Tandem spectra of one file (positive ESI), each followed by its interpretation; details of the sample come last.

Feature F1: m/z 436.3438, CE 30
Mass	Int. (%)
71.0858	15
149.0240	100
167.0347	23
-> Ion C26H46NO4+, likely [M+NH4]+ of C26H42O4; structure open. Estimated probability 0.93. Elutes at 4.6 min.
Annotated peaks: m/z 71.0858 C5H11+; m/z 149.0240 C8H5O3+; m/z 167.0347 C8H7O4+
Candidates for C26H42O4 [M+NH4]+, with the chance of each: Dinonyl phthalate, CCCCCCCCCOC(=O)c1ccccc1C(=O)OCCCCCCCCC (0.11); Octyl decyl phthalate, CCCCCCCCCCOC(=O)c1ccccc1C(=O)OCCCCCCCC (0.05); 1-O-heptyl 2-O-undecyl benzene-1,2-dicarboxylate, CCCCCCCCCCCOC(=O)c1ccccc1C(=O)OCCCCCCC (0.04); bis(2-ethylheptyl) benzene-1,2-dicarboxylate, CCCCCC(CC)COC(=O)c1ccccc1C(=O)OCC(CC)CCCCC (0.03); none of these (0.77)

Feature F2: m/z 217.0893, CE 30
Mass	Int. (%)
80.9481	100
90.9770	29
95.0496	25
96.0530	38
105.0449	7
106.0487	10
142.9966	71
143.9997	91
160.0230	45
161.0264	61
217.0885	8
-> Losses from the precursor: C4H8 to 161.0264. Low-mass fragments fit 95.0496 C6H7O+. Elutes at 4.6 min.

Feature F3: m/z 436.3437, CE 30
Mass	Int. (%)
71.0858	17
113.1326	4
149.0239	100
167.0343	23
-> Ion C26H46NO4+, likely [M+NH4]+ of C26H42O4; structure open. Estimated probability 0.93. Elutes at 4.6 min.
Annotated peaks: m/z 71.0858 C5H11+; m/z 149.0239 C8H5O3+; m/z 167.0343 C8H7O4+
Candidates for C26H42O4 [M+NH4]+, with the chance of each: Dinonyl phthalate, CCCCCCCCCOC(=O)c1ccccc1C(=O)OCCCCCCCCC (0.11); Octyl decyl phthalate, CCCCCCCCCCOC(=O)c1ccccc1C(=O)OCCCCCCCC (0.05); 1-O-heptyl 2-O-undecyl benzene-1,2-dicarboxylate, CCCCCCCCCCCOC(=O)c1ccccc1C(=O)OCCCCCCC (0.04); bis(2-ethylheptyl) benzene-1,2-dicarboxylate, CCCCCC(CC)COC(=O)c1ccccc1C(=O)OCC(CC)CCCCC (0.03); none of these (0.77)

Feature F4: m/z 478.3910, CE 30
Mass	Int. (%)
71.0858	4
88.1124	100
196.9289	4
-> Best ion formula, uncertain: C29H52NO4+. Estimated probability 0.74. Elutes at 4.6 min.
Annotated peaks: m/z 71.0858 C5H11+; m/z 88.1124 C5H14N+

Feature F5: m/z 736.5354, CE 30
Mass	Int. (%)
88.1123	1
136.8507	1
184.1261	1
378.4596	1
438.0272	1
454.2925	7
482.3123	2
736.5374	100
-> A weak lead: HexCer 34:2;O3, C40H75NO9, [M+Na]+. Another ion of the same compound would help confirm this. Estimated probability 0.59. Elutes at 4.6 min.
Annotated peaks: m/z 88.1123 C5H14N+; m/z 184.1261 C14H16+•; m/z 482.3123 C26H44NO7+; m/z 736.5374 C40H75NNaO9+ (precursor)

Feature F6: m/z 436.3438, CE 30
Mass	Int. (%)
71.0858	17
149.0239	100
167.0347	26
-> Ion C26H46NO4+, likely [M+NH4]+ of C26H42O4; structure open. Estimated probability 0.93. Elutes at 4.6 min.
Annotated peaks: m/z 71.0858 C5H11+; m/z 149.0239 C8H5O3+; m/z 167.0347 C8H7O4+
Candidates for C26H42O4 [M+NH4]+, with the chance of each: Dinonyl phthalate, CCCCCCCCCOC(=O)c1ccccc1C(=O)OCCCCCCCCC (0.11); Octyl decyl phthalate, CCCCCCCCCCOC(=O)c1ccccc1C(=O)OCCCCCCCC (0.05); 1-O-heptyl 2-O-undecyl benzene-1,2-dicarboxylate, CCCCCCCCCCCOC(=O)c1ccccc1C(=O)OCCCCCCC (0.04); bis(2-ethylheptyl) benzene-1,2-dicarboxylate, CCCCCC(CC)COC(=O)c1ccccc1C(=O)OCC(CC)CCCCC (0.03); none of these (0.77)

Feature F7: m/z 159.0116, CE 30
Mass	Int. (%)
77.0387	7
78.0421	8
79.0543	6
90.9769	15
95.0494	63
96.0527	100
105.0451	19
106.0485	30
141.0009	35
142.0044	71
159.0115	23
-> The ion is C6H7O3S+. Much of the strong signal is not assigned to this ion. The spectrum may be mixed. Elutes at 4.6 min.

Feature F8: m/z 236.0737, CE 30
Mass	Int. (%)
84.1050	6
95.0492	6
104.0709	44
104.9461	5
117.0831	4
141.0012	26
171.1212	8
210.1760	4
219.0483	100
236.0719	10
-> Low-mass fragments fit 104.0709 C4H10NO2+, 95.0492 C6H7O+. Elutes at 4.6 min.

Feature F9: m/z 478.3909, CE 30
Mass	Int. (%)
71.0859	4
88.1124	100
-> Best ion formula, uncertain: C29H52NO4+. Estimated probability 0.74. Elutes at 4.6 min.
Annotated peaks: m/z 88.1124 C5H14N+

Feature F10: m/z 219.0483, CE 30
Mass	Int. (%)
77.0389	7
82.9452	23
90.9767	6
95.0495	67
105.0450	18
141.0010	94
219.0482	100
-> [M+H]+ of C12H10O2S, probably Diphenylsulfone, O=S(=O)(c1ccccc1)c1ccccc1. Likely class: Benzene and substituted derivatives. Estimated probability 0.88. Elutes at 4.5 min.
Annotated peaks: m/z 77.0389 C6H5+ phenyl; m/z 95.0495 C6H7O+ loss of C6H4OS; m/z 141.0010 C6H5O2S+ loss of C6H6; m/z 219.0482 C12H11O2S+ (precursor)
Candidates for C12H10O2S [M+H]+, with the chance of each: Diphenylsulfone, O=S(=O)(c1ccccc1)c1ccccc1 (0.88); none of these (0.12)

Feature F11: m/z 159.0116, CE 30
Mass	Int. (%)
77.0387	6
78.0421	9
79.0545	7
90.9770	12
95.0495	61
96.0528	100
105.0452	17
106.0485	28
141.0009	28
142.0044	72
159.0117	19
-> The ion is C6H7O3S+. Much of the strong signal is not assigned to this ion. The spectrum may be mixed. Elutes at 4.5 min.

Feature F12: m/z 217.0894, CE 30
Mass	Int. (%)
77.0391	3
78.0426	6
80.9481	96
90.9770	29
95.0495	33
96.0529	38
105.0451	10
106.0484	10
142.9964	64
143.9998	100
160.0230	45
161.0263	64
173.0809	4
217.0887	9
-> Losses from the precursor: C4H8 to 161.0263. Low-mass fragments fit 95.0495 C6H7O+. Elutes at 4.6 min.

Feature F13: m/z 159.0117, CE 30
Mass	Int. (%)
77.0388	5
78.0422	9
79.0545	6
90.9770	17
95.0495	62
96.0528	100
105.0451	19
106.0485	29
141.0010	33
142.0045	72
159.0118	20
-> The ion is C6H7O3S+. Much of the strong signal is not assigned to this ion. The spectrum may be mixed. Elutes at 4.6 min.

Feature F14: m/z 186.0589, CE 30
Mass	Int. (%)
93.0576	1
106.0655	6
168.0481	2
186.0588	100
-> Best ion formula, uncertain: C8H12NO2S+. The call may need more than this one scan. Estimated probability 0.74. Elutes at 4.6 min.
Annotated peaks: m/z 93.0576 C6H7N+•; m/z 106.0655 C7H8N+ loss of CH4O2S; m/z 168.0481 C8H10NOS+ loss of H2O; m/z 186.0588 C8H12NO2S+ (precursor)

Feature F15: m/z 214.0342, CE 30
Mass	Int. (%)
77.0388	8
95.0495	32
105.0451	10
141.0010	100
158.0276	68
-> Candidate ion formulas, none certain: C9H9FNO2S+ (score 0.13, explains 85%). The spectrum may be mixed. Elutes at 4.6 min.

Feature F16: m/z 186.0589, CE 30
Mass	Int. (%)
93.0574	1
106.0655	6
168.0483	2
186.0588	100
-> Best ion formula, uncertain: C8H12NO2S+. The call may need more than this one scan. Estimated probability 0.79. Elutes at 4.6 min.
Annotated peaks: m/z 93.0574 C6H7N+•; m/z 106.0655 C7H8N+ loss of CH4O2S; m/z 168.0483 C8H10NOS+ loss of H2O; m/z 186.0588 C8H12NO2S+ (precursor)

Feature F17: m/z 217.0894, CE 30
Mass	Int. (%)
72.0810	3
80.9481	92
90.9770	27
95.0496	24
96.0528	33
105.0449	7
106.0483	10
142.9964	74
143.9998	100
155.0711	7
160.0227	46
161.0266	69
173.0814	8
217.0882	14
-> Losses from the precursor: C4H8 to 161.0266. Low-mass fragments fit 155.0711 C8H11O3+, 95.0496 C6H7O+. Elutes at 4.5 min.

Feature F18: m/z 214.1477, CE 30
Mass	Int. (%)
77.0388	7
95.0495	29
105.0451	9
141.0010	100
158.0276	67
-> Not annotated. The spectrum may be mixed. Elutes at 4.6 min.

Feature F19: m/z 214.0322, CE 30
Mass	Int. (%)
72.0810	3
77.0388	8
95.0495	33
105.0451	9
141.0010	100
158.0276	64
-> Not annotated. The spectrum may be mixed. Elutes at 4.5 min.

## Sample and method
Organism: Homo sapiens
Mass spectrometer: Thermo Q Exactive Plus Orbitrap
This injection: material: jejunum lumen supernatant; time: time point 13; method: CSH, positive mode; factor: Time point 13
Project: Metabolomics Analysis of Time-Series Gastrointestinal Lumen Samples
